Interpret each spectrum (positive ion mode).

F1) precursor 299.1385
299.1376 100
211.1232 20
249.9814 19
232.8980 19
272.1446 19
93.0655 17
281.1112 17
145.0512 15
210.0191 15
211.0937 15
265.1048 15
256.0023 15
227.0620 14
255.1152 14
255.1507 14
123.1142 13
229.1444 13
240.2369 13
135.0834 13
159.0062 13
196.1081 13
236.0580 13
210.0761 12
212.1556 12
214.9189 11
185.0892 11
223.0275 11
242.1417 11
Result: Best ion formula, uncertain: C17H19N2O3+. This scan alone may not settle the call. Much of the strong signal is not assigned to this ion. RT = 321 s

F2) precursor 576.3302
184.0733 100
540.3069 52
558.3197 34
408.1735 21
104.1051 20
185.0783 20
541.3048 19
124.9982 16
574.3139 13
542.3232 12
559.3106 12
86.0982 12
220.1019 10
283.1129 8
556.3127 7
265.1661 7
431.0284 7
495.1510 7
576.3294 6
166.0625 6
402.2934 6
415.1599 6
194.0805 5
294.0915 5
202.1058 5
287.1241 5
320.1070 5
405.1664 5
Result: A weak lead: LPC 20:4;O2, C28H50NO9P, [M+H]+. RT = 321 s.
Assigned peaks: 166.0625 = C5H13NO3P+; 184.0733 = C5H15NO4P+; 194.0805 = C10H12NO3+; 283.1129 = C21H15O+; 405.1664 = C18H30O8P+ (C10H21NO lost); 540.3069 = C28H47NO7P+ (2 H2O lost); 558.3197 = C28H49NO8P+ (H2O lost); 576.3294 = C28H51NO9P+ precursor

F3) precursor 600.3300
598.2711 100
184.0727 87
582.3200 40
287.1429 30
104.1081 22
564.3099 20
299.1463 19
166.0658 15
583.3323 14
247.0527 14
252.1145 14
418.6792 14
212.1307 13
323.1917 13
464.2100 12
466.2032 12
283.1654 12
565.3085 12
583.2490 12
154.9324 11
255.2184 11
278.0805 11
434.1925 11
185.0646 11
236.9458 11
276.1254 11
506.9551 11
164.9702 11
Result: Best ion formula, uncertain: C30H51NO9P+. RT = 321 s

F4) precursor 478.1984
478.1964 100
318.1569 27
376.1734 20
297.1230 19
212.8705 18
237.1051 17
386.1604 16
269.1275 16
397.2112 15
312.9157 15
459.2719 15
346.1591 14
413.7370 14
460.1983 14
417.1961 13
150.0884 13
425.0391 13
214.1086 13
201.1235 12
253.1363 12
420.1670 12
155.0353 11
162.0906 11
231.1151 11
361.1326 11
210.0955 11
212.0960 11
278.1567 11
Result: Best ion formula, uncertain: C26H28N3O6+. This scan alone may not settle the call. RT = 322 s

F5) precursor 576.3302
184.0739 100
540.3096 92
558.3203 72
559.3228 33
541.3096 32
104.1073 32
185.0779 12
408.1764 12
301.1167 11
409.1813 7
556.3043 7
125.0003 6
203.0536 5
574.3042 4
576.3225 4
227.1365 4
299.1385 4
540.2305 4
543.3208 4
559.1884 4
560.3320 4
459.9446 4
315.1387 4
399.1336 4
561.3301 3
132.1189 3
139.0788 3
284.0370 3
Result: A weak lead: LPC 20:4;O2, C28H50NO9P, [M+H]+. RT = 323 s.
Assigned peaks: 104.1073 = C5H14NO+; 125.0003 = C2H6O4P+; 184.0739 = C5H15NO4P+; 540.3096 = C28H47NO7P+ (2 H2O lost); 558.3203 = C28H49NO8P+ (H2O lost)

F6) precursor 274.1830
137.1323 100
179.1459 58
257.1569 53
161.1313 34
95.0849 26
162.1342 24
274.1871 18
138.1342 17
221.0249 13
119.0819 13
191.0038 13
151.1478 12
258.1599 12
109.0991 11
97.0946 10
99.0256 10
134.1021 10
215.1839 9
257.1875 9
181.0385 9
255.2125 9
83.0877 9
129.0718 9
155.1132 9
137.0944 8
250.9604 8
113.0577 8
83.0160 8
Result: Best ion formula, uncertain: C14H28NO2S+. This scan alone may not settle the call. RT = 323 s

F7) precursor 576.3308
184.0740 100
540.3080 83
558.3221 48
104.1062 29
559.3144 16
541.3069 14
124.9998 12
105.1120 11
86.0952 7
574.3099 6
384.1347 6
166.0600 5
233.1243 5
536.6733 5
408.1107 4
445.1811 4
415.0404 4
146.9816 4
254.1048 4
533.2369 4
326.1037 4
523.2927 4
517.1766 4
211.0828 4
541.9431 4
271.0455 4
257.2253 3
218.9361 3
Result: C28H51NO9P+; most likely C28H50NO9P as [M+H]+. No structure assigned. This scan alone may not settle the call. RT = 324 s.
Assigned peaks: 104.1062 = C5H14NO+; 124.9998 = C2H6O4P+; 184.0740 = C5H15NO4P+; 540.3080 = C28H47NO7P+ (2 H2O lost)

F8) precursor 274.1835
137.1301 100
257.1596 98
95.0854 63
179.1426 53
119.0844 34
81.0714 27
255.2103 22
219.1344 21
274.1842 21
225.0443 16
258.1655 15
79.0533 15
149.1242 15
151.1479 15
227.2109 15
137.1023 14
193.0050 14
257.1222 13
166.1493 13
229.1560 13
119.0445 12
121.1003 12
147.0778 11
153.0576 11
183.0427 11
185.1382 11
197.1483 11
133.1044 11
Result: Best ion formula, uncertain: C14H28NO2S+. This scan alone may not settle the call. RT = 324 s

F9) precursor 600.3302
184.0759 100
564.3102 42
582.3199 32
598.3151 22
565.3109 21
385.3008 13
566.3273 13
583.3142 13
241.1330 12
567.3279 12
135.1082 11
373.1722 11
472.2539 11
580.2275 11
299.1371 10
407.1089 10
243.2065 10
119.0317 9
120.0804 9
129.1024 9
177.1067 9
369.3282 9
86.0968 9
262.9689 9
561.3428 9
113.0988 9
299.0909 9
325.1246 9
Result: A weak lead: PC 22:5;O, C30H50NO9P, [M+H]+. RT = 324 s.
Assigned peaks: 86.0968 = C5H12N+; 120.0804 = C8H10N+; 184.0759 = C12H10NO+; 299.0909 = C17H15O5+; 299.1371 = C14H21NO6+•; 564.3102 = C30H47NO7P+ (2 H2O lost); 582.3199 = C30H49NO8P+ (H2O lost)

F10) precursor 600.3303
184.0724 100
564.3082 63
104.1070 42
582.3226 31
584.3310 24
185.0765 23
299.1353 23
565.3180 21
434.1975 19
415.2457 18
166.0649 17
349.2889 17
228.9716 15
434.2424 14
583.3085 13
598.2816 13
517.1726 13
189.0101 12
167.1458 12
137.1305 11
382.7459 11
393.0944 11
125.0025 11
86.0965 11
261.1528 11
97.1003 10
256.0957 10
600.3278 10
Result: Best ion formula, uncertain: C30H51NO9P+. Class: Glycerophospholipids. RT = 325 s.
Assigned peaks: 86.0965 = C5H12N+; 97.1003 = C7H13+; 104.1070 = C5H14NO+; 166.0649 = C12H8N+; 184.0724 = C9H12O4+•; 349.2889 = C26H37+; 415.2457 = C18H40O8P+ (C12H11NO lost); 564.3082 = C30H47NO7P+ (2 H2O lost); 565.3180 = C30H48NO7P+•; 600.3278 = C30H51NO9P+ precursor

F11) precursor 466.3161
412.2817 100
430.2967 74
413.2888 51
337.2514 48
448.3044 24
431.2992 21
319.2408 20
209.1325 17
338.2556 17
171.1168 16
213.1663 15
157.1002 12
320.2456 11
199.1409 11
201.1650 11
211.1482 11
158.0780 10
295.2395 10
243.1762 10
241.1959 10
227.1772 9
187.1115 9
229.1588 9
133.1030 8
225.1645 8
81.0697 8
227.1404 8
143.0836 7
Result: [M+H]+ of C26H43NO6, probably glycocholic acid, CC(CCC(=O)NCC(=O)O)C1CCC2C3C(O)CC4CC(O)CCC4(C)C3CC(O)C12C. Class: Steroids and steroid derivatives. RT = 326 s.
Structure candidates for C26H43NO6 [M+H]+, most likely first: glycocholic acid, CC(CCC(=O)NCC(=O)O)C1CCC2C3C(O)CC4CC(O)CCC4(C)C3CC(O)C12C: 88%; something else: 12%
Assigned peaks: 81.0697 = C6H9+; 171.1168 = C13H15+; 187.1115 = C13H15O+; 209.1325 = C16H17+; 211.1482 = C16H19+; 225.1645 = C17H21+; 229.1588 = C16H21O+; 241.1959 = C18H25+; 412.2817 = C23H40O6+•; 413.2888 = C23H41O6+ (C3H3N lost); 430.2967 = C26H40NO4+ (2 H2O lost); 448.3044 = C26H42NO5+ (H2O lost)

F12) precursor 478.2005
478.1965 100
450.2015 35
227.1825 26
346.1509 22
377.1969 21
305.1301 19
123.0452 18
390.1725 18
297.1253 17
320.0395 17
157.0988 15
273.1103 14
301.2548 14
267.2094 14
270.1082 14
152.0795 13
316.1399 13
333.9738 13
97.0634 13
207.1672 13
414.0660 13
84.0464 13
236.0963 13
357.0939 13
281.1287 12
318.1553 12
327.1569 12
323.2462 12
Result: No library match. No formula scored well. RT = 326 s

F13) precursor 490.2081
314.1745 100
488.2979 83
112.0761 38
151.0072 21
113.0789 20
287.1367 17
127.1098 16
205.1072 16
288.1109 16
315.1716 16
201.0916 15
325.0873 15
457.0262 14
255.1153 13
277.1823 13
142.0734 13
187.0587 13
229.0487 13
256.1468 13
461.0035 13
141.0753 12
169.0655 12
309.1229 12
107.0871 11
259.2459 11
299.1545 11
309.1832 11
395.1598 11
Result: Best ion formula, uncertain: C25H32NO9+. This scan alone may not settle the call. RT = 327 s

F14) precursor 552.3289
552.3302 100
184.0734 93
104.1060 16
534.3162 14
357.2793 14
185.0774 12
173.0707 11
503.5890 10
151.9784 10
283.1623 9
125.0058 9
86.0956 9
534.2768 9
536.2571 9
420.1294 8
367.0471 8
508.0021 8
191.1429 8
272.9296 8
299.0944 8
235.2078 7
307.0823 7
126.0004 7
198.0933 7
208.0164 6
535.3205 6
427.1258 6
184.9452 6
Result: Best ion formula, uncertain: C26H51NO9P+. RT = 328 s.
Assigned peaks: 86.0956 = C5H12N+; 184.0734 = C5H15NO4P+; 191.1429 = C13H19O+; 208.0164 = C9H7NO3P+; 357.2793 = C24H37O2+ (C2H14NO7P lost); 552.3302 = C26H51NO9P+ precursor

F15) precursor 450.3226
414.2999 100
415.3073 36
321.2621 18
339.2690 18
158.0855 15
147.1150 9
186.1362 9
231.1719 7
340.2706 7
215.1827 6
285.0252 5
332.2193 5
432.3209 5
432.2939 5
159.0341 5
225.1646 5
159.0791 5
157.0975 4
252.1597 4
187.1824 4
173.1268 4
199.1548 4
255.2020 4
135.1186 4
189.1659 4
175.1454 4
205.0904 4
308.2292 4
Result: Likely glycodeoxycholic acid, CC(CCC(=O)NCC(=O)O)C1CCC2C3CCC4CC(O)CCC4(C)C3CC(O)C12C or a close isomer (C26H43NO5, [M+H]+). Class: Steroids and steroid derivatives. RT = 330 s.
Structure candidates for C26H43NO5 [M+H]+, most likely first: glycodeoxycholic acid, CC(CCC(=O)NCC(=O)O)C1CCC2C3CCC4CC(O)CCC4(C)C3CC(O)C12C: 36%; something else: 64%
Assigned peaks: 225.1646 = C17H21+; 252.1597 = C14H22NO3+ (C12H22O2 lost); 339.2690 = C24H35O+ (C2H9NO4 lost); 414.2999 = C26H40NO3+ (2 H2O lost); 415.3073 = C26H41NO3+•

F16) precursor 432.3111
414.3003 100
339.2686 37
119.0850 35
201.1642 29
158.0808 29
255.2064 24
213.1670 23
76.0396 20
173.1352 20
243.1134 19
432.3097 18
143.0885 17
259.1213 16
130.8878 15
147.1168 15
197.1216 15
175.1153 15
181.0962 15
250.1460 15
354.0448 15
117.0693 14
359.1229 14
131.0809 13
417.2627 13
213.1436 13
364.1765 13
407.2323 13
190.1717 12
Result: The ion is C26H42NO4+. RT = 330 s

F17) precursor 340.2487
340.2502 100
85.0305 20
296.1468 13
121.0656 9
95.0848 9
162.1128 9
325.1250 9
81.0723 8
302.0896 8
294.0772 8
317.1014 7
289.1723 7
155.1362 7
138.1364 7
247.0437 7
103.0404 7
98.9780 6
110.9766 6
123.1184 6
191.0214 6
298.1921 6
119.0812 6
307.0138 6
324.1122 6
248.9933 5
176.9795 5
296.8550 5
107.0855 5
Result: Best ion formula, uncertain: C19H34NO4+. RT = 332 s

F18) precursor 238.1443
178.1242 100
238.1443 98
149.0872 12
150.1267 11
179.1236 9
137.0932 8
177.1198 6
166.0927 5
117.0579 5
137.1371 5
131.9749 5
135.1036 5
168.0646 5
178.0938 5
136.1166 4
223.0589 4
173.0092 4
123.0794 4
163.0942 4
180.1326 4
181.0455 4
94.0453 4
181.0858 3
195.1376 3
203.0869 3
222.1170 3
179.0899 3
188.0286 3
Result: The ion is C13H20NO3+. This scan alone may not settle the call. RT = 333 s

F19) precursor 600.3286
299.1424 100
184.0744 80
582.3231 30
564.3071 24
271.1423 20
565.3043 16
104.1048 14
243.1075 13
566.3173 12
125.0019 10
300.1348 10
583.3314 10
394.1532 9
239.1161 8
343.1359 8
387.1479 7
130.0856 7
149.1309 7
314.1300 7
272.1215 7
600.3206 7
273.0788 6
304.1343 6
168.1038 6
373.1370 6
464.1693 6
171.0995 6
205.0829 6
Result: A weak lead: PC 22:5;O, C30H50NO9P, [M+H]+. This scan alone may not settle the call. RT = 336 s.
Assigned peaks: 130.0856 = C6H12NO2+; 184.0744 = C5H15NO4P+; 271.1423 = C13H21NO5+•; 299.1424 = C22H19O+; 300.1348 = C18H20O4+•; 304.1343 = C20H18NO2+; 564.3071 = C30H47NO7P+ (2 H2O lost)

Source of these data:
Species: Homo sapiens
Instrument: maXis 4G
Preparation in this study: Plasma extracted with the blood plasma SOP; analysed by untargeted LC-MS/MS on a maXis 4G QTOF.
Sample metadata: material: blood plasma; clinical group: healthy
Dataset: Nobel twin study blood plasma
Accession: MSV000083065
